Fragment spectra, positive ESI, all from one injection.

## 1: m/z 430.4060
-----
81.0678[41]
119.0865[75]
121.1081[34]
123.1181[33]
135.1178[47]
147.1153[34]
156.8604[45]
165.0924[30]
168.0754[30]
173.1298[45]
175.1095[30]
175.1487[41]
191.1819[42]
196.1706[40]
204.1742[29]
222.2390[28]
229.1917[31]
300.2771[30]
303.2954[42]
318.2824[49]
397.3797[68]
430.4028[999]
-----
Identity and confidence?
Tentative composition C29H52NO+. A better scan would help confirm this. Retention time: 9.9 min.

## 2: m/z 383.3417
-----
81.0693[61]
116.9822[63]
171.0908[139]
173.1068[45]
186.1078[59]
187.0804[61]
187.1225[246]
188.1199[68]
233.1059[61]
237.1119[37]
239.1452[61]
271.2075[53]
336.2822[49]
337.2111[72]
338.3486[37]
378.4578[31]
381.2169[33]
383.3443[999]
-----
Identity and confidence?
Fragments with one fitting formula: 173.1068 C11H13N2+, 171.0908 C11H11N2+, 81.0693 C6H9+. Candidate ion formulas, none certain: C26H43N2+ (36% of fragment height). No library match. Retention time: 9.8 min.

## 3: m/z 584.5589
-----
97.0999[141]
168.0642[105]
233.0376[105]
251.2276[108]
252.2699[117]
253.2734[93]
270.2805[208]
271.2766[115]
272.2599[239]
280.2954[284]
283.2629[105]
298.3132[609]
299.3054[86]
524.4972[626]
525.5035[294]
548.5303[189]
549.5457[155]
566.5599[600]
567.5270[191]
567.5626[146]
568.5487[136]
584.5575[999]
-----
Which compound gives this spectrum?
The ion is C36H74NO4+. A better scan would help confirm this. Retention time: 9.9 min.

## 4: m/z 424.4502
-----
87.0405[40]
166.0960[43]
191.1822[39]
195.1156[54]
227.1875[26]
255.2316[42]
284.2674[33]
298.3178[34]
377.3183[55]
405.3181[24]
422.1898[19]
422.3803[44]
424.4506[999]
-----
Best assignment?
Tentative composition C28H58NO+. A better scan would help confirm this. Retention time: 10.0 min.

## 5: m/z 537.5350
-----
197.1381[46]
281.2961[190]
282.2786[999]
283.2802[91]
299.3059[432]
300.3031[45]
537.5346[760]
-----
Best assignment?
Tentatively N-[2-(hexadecanoylamino)ethyl]hexadecanamide, CCCCCCCCCCCCCCCC(=O)NCCNC(=O)CCCCCCCCCCCCCCC or a related isomer (C34H68N2O2, [M+H]+). Estimated probability 0.65. Retention time: 10.4 min.
Fragment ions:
  281.2961 = C18H37N2+
  282.2786 = C18H36NO+
  299.3059 = C18H39N2O+
  537.5346 = C34H69N2O2+ (precursor)
Candidates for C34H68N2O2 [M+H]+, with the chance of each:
  N-[2-(hexadecanoylamino)ethyl]hexadecanamide, CCCCCCCCCCCCCCCC(=O)NCCNC(=O)CCCCCCCCCCCCCCC (65%)
  none of these (35%)

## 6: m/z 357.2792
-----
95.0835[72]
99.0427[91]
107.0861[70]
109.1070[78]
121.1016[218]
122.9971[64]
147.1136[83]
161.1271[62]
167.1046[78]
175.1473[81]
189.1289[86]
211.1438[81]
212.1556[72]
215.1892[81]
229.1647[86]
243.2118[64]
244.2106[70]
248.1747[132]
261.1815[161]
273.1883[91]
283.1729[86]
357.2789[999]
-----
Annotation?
Tentative composition C24H37O2+. A better scan would help confirm this. Retention time: 10.3 min.

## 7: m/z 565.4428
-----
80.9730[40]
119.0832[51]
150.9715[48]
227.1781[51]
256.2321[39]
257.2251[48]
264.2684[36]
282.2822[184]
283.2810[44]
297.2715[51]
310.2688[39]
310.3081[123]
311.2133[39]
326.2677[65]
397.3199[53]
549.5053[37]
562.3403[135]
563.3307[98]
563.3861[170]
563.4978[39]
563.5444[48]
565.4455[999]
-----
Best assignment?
Tentative composition C32H62NaO6+. This ion alone may not settle the call. Retention time: 9.8 min.

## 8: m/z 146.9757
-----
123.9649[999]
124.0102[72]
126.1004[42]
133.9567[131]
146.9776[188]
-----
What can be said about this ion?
Likely inorganic or metal-containing ion. A better scan would help confirm this. Estimated probability 0.54. Retention time: 10.1 min.

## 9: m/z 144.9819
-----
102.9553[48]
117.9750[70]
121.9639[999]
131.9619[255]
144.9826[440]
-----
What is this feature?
Likely inorganic or metal-containing ion. Estimated probability 0.80. Retention time: 10.2 min.

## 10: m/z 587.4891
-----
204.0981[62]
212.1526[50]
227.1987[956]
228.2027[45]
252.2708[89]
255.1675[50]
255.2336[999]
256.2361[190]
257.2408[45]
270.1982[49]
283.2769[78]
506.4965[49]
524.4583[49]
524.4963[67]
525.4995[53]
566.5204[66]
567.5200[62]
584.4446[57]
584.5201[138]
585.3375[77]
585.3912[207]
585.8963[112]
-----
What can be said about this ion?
Tentative composition C34H67O7+. Retention time: 9.7 min.

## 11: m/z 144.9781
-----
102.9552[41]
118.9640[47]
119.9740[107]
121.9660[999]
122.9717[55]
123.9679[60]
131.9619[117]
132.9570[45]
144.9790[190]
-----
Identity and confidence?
Likely inorganic or metal-containing ion. Estimated probability 0.80. Retention time: 10.3 min.

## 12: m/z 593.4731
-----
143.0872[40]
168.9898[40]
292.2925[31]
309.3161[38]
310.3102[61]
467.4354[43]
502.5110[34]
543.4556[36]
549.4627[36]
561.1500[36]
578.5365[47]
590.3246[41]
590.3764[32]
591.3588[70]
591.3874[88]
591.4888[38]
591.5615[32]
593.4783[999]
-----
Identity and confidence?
Tentative composition C36H65O6+. A better scan would help confirm this. Retention time: 10.3 min.

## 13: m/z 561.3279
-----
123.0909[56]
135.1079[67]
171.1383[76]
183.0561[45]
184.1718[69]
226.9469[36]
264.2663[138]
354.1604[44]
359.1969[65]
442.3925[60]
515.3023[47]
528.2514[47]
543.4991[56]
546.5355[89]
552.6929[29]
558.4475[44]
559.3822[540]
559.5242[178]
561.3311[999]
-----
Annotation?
Fragments with one fitting formula: 171.1383 C10H19O2+, 123.0909 C7H11N2+. No formula scored well. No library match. Retention time: 10.0 min.

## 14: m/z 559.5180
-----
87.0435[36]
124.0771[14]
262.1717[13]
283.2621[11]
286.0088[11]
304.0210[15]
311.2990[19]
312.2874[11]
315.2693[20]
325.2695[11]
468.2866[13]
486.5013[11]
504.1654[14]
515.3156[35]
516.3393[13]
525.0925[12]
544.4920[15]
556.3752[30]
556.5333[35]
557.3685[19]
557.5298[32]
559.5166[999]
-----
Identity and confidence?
Tentative composition C34H68N2NaO2+. This ion alone may not settle the call. Retention time: 10.4 min.

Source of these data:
Organism: Homo sapiens
Instrument: maXis
Study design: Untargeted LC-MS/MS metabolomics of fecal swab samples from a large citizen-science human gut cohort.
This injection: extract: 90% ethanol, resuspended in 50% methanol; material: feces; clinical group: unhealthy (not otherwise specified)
Data set: AmericanGut3K dataset
Keywords: Fecal
Repository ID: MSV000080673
